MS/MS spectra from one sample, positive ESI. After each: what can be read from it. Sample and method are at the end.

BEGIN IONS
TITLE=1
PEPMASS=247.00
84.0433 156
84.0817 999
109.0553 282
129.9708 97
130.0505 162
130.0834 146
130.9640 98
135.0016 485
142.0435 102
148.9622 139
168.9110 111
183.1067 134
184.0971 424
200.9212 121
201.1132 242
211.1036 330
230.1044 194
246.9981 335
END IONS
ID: Likely inorganic or metal-containing ion. A better scan would help confirm this. RT = 100 s

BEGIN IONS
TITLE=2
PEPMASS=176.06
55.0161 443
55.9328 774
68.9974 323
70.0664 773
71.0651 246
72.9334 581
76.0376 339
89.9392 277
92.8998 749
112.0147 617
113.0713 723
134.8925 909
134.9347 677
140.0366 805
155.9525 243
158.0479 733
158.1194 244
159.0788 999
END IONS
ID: Likely inorganic or metal-containing ion. A better scan would help confirm this. RT = 100 s

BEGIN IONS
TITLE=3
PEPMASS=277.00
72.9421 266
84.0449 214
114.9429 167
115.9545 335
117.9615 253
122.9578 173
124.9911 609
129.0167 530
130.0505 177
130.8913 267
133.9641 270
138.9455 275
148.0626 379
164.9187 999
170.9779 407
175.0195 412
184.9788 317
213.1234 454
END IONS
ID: Likely inorganic or metal-containing ion. A better scan would help confirm this. RT = 99 s

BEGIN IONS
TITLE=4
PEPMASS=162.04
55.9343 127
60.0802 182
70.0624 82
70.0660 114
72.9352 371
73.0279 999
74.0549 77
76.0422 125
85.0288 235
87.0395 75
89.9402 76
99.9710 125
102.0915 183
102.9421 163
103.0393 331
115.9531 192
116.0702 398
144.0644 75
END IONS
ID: Formula: undetermined. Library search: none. RT = 100 s

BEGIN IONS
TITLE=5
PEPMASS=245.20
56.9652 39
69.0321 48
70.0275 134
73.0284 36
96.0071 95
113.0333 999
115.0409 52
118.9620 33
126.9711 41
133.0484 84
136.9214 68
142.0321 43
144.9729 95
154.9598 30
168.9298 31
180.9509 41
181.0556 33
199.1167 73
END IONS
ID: Likely inorganic or metal-containing ion. A better scan would help confirm this. RT = 100 s

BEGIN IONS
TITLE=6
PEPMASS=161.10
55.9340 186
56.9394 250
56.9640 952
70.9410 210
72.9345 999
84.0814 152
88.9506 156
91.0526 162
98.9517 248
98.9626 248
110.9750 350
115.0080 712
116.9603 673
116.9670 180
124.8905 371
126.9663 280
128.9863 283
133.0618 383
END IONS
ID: Likely inorganic or metal-containing ion. A better scan would help confirm this. RT = 99 s

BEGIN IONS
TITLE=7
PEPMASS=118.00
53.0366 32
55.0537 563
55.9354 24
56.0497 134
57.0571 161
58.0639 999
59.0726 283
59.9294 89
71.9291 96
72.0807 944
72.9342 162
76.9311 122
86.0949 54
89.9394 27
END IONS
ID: Likely inorganic or metal-containing ion. A better scan would help confirm this. RT = 99 s

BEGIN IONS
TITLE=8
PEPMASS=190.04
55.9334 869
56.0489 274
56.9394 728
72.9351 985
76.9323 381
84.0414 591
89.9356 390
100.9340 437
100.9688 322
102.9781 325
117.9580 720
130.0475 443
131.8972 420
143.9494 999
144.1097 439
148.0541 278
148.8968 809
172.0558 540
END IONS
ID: Likely inorganic or metal-containing ion. A better scan would help confirm this. RT = 100 s

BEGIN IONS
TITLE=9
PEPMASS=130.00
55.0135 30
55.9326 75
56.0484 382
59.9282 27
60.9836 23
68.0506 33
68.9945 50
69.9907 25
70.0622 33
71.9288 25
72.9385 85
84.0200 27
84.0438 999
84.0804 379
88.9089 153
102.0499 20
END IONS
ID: Likely inorganic or metal-containing ion. A better scan would help confirm this. RT = 99 s

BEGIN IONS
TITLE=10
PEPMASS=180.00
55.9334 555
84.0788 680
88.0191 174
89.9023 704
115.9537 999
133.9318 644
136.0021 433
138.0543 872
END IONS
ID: Likely inorganic or metal-containing ion. A better scan would help confirm this. The spectrum may be mixed. RT = 99 s

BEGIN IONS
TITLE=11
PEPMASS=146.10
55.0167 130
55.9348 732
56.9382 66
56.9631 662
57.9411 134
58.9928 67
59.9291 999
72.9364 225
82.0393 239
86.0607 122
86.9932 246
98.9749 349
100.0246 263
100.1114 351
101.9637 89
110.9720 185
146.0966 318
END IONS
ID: Likely inorganic or metal-containing ion. A better scan would help confirm this. RT = 99 s

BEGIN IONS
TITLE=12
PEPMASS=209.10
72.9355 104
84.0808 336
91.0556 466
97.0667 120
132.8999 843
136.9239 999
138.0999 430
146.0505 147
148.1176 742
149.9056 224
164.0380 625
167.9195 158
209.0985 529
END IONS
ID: Likely inorganic or metal-containing ion. A better scan would help confirm this. RT = 100 s

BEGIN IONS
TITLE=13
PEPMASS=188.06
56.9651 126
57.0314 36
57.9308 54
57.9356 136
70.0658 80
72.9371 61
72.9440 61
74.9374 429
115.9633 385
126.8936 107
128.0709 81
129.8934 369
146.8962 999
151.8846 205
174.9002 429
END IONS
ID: Likely inorganic or metal-containing ion. RT = 100 s

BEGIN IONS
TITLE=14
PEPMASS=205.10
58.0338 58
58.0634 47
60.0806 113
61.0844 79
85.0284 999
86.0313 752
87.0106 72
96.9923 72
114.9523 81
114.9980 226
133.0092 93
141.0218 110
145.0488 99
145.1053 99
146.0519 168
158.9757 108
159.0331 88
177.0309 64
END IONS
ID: Likely inorganic or metal-containing ion. A better scan would help confirm this. RT = 99 s

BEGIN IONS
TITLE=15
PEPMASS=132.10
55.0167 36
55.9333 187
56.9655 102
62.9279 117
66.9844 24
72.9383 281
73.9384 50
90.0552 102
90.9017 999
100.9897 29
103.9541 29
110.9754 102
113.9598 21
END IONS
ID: Formula: undetermined. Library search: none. RT = 99 s

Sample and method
Species: Mus musculus
Acquired on: ABI Sciex 5600 TripleTOF
Treatment: untreated control
Material: serum
Genotype: wild type
This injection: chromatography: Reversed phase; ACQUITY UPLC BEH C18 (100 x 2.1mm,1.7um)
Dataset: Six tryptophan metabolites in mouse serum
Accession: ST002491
